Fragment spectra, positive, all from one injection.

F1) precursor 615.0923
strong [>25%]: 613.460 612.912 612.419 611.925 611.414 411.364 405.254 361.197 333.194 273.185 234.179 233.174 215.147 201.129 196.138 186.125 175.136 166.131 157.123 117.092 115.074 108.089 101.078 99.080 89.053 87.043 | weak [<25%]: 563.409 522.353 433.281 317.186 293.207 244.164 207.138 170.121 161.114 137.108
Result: By mass alone: 157.123 C9H17O2+, 117.092 C6H13O2+. Retention time: 506 s.

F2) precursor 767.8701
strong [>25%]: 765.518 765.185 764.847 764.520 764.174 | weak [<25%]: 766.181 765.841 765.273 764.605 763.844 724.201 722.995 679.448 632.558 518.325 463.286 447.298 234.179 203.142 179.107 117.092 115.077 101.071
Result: By mass alone: 117.092 C6H13O2+, 101.071 C4H9N2O+. Retention time: 598 s.

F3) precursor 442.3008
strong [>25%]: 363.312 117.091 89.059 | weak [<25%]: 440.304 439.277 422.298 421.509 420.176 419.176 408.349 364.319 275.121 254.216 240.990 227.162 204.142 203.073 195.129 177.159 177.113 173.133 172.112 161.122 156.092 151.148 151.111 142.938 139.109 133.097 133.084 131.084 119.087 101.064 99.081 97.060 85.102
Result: By mass alone: 173.133 C13H17+, 172.112 C12H14N+, 151.148 C11H19+, 133.097 C5H13N2O2+, 117.091 C6H13O2+, 99.081 C6H11O+, 85.102 C6H13+. Retention time: 337 s.

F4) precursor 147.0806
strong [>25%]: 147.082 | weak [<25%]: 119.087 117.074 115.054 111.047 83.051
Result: C10H11O+; most likely C10H10O as [M+H]+. No structure assigned. Retention time: 333 s.

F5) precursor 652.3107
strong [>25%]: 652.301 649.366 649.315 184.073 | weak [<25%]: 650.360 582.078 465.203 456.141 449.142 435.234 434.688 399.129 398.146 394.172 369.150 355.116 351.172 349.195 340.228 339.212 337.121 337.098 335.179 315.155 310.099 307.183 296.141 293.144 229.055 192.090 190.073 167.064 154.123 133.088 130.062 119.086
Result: By mass alone: 154.123 C9H16NO+, 119.086 C9H11+. Retention time: 227 s.
